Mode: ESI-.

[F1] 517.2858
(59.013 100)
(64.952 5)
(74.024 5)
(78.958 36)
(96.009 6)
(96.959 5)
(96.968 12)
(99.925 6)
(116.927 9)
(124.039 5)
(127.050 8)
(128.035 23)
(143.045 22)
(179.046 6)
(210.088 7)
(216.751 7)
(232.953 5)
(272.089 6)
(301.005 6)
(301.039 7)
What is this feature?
Small ions: 143.045 C5H7N2O3-, 128.035 C5H6NO3-, 127.050 C5H7N2O2-, 96.009 C4H2NO2-. Formula: undetermined. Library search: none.

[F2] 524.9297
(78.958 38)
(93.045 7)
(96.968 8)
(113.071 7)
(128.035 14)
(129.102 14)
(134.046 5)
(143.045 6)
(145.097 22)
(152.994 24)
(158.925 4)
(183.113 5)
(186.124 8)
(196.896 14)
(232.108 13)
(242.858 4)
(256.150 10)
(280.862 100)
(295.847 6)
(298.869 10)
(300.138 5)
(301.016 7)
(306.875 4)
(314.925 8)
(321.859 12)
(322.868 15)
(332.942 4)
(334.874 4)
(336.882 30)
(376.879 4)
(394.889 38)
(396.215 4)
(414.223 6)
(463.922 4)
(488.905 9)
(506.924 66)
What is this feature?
Likely inorganic or metal-containing ion. Confidence 0.80.

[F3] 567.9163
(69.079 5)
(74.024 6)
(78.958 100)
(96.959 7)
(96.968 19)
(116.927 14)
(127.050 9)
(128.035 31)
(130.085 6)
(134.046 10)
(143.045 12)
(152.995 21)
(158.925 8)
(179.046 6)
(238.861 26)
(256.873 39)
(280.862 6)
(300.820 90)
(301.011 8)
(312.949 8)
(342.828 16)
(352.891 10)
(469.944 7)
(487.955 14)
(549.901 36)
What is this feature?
Likely inorganic or metal-containing ion. Confidence 0.80.

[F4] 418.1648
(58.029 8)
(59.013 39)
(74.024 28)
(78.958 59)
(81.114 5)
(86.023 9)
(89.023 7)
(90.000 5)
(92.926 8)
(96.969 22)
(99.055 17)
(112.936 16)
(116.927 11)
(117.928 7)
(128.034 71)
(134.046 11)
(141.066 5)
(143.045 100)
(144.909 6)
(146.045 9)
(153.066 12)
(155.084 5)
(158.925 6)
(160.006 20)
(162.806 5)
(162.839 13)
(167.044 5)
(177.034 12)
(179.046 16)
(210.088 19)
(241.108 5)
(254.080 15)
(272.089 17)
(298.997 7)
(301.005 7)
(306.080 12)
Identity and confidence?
Likely formula C17H29N3O7S ([M-H]-, ion C17H28N3O7S-). Class: Carboxylic acids and derivatives. Confidence 0.78.
Peak formulas, by exact mass: m/z 58.029 C2H4NO-; m/z 59.013 C2H3O2-; m/z 74.024 C2H4NO2-; m/z 86.023 C3H4NO2-; m/z 89.023 C3H5O3-; m/z 90.000 C2H4NOS-; m/z 99.055 C4H7N2O-; m/z 128.034 C5H6NO3-; m/z 134.046 C4H8NO4-; m/z 141.066 C6H9N2O2-; m/z 143.045 C5H7N2O3-; m/z 146.045 C5H8NO4-; m/z 153.066 C7H9N2O2-; m/z 160.006 C5H6NO3S-; m/z 179.046 C8H7N2O3-; m/z 210.088 C9H12N3O3-; m/z 272.089 C12H16O7-•

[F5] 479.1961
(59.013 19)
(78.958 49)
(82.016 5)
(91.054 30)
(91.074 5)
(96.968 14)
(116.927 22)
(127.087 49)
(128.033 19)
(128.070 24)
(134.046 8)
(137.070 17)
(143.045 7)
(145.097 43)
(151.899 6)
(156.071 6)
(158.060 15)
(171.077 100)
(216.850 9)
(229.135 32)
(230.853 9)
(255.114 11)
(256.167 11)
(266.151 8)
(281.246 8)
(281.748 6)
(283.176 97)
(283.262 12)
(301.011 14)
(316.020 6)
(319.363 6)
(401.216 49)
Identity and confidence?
[M-H]- of C22H32N4O6S; a weak lead is penicilloyl polylysine, CC1(C)SC(C(NC(=O)Cc2ccccc2)C(=O)NCCCCC(N)C(=O)O)NC1C(=O)O or something close to it. Confidence 0.52.
Chance of each structure for C22H32N4O6S [M-H]-: 42% penicilloyl polylysine, CC1(C)SC(C(NC(=O)Cc2ccccc2)C(=O)NCCCCC(N)C(=O)O)NC1C(=O)O; 58% none of these
Peak formulas, by exact mass: m/z 59.013 C2H3O2-; m/z 91.054 C7H7-; m/z 127.087 C6H11N2O-; m/z 128.070 C6H10NO2-; m/z 134.046 C4H8NO4-; m/z 143.045 C5H7N2O3-; m/z 145.097 C6H13N2O2-; m/z 158.060 C10H8NO-; m/z 171.077 C7H11N2O3-; m/z 229.135 C11H21N2OS-; m/z 283.176 C13H23N4O3-; m/z 401.216 C21H29N4O4- loss of CH2O2S

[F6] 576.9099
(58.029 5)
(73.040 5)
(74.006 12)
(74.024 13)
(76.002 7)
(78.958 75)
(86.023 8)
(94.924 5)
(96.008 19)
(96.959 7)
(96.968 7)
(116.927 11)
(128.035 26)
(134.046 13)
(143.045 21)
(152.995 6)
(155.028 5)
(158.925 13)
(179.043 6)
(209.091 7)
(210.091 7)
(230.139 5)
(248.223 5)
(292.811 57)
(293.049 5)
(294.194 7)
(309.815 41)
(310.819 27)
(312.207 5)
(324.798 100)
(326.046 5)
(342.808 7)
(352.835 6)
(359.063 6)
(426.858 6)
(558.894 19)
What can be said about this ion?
Likely inorganic or metal-containing ion. Confidence 0.80.

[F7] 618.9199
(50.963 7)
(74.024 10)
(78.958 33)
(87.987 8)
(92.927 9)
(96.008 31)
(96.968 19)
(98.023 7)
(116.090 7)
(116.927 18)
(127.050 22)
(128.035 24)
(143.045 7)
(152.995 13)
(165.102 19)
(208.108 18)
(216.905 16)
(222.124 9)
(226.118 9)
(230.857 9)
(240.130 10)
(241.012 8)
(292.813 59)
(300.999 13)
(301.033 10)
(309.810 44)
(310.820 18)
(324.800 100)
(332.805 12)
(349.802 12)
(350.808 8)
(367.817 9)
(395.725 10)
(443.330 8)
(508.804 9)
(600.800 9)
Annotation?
Likely inorganic or metal-containing ion. This scan alone may not settle the call. Confidence 0.78.

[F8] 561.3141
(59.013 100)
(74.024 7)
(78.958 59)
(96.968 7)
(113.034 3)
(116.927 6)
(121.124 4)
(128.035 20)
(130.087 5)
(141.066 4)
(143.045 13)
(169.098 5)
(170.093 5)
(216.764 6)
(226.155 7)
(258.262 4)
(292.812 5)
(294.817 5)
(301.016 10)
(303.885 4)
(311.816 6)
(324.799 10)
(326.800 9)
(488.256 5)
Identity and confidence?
Small ions: 143.045 C5H7N2O3-, 128.035 C5H6NO3-, 74.024 C2H4NO2-. Formula: undetermined. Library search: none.

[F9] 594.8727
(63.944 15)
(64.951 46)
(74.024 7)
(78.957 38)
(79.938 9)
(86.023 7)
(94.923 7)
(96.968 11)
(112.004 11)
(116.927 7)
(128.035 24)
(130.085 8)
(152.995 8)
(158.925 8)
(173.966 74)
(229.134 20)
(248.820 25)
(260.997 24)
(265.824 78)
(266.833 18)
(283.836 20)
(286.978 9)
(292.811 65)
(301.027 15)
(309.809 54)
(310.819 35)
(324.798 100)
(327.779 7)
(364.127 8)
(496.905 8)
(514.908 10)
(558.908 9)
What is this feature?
Likely inorganic or metal-containing ion. Confidence 0.80.

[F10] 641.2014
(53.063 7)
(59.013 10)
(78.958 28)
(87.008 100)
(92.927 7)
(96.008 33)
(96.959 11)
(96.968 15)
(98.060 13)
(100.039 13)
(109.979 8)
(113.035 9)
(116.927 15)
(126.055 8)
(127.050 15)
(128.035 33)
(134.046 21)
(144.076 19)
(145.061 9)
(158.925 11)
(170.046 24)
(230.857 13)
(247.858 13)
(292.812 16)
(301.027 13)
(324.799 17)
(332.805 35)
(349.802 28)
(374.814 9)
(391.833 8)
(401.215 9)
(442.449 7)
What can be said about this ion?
Likely formula C24H38N2O18 ([M-H]-, ion C24H37N2O18-).

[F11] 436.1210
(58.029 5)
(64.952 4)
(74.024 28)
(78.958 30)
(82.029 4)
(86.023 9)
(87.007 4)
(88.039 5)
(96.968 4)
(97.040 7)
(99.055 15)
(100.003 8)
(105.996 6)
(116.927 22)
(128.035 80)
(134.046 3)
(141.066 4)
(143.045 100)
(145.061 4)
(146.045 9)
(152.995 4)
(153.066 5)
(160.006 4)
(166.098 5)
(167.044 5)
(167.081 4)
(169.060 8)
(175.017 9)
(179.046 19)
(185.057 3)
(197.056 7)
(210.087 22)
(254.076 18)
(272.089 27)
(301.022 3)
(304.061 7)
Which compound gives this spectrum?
Tentative composition C16H26N3O7S2-. Confidence 0.65.
Peak formulas, by exact mass: m/z 58.029 C2H4NO-; m/z 64.952 HS2-; m/z 74.024 C2H4NO2-; m/z 86.023 C3H4NO2-; m/z 88.039 C3H6NO2-; m/z 97.040 C4H5N2O-; m/z 99.055 C4H7N2O-; m/z 100.003 C3H2NO3-; m/z 105.996 C2H4NO2S-; m/z 128.035 C5H6NO3-; m/z 143.045 C5H7N2O3-; m/z 146.045 C5H8NO4-; m/z 153.066 C7H9N2O2-; m/z 160.006 C5H6NO3S-; m/z 166.098 C8H12N3O-; m/z 169.060 C7H9N2O3-; m/z 179.046 C8H7N2O3-; m/z 197.056 C8H9N2O4-; m/z 210.087 C9H12N3O3-; m/z 254.076 C10H12N3O5-; m/z 304.061 C7H18N3O6S2-

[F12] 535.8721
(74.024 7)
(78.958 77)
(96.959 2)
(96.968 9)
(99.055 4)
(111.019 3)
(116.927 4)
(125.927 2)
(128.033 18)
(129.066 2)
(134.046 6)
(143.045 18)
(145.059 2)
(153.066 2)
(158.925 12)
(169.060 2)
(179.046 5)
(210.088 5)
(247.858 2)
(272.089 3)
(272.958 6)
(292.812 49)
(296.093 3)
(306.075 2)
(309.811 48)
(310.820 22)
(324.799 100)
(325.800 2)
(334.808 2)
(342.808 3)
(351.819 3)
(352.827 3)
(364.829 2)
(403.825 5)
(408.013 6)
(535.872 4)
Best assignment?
Likely inorganic or metal-containing ion. Confidence 0.80.

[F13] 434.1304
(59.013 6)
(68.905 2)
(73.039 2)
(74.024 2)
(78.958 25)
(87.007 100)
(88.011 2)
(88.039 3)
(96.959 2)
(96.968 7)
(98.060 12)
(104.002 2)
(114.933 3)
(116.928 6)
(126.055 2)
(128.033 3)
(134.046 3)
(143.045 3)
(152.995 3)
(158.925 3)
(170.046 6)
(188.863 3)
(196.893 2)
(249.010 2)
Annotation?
Tentative composition C17H24NO12-. Confidence 0.68.
Peak formulas, by exact mass: m/z 59.013 C2H3O2-; m/z 87.007 C3H3O3-; m/z 98.060 C5H8NO-

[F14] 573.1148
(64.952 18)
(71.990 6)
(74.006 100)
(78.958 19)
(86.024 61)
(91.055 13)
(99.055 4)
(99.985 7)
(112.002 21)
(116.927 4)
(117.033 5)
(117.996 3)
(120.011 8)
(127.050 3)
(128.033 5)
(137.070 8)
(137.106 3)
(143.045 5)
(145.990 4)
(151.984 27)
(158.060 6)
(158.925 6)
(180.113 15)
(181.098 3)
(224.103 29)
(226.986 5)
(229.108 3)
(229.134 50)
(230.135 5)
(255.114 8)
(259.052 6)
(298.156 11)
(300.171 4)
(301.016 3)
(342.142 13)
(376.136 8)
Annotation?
Small ions: 112.002 C4H2NO3-, 91.055 C7H7-, 86.024 C3H4NO2-. Formula: undetermined. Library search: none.

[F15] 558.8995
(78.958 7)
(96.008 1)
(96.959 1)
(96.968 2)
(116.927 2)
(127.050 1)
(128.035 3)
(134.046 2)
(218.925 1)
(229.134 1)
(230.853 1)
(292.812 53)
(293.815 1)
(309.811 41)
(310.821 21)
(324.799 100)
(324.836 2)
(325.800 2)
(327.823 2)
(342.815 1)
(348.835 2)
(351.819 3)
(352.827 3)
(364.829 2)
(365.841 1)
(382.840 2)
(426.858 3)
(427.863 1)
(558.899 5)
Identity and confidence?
Likely inorganic or metal-containing ion. Confidence 0.80.

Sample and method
Organism listed for the study: Rattus norvegicus
Mass spectrometer: Thermo Q Exactive HF-X Orbitrap
Method: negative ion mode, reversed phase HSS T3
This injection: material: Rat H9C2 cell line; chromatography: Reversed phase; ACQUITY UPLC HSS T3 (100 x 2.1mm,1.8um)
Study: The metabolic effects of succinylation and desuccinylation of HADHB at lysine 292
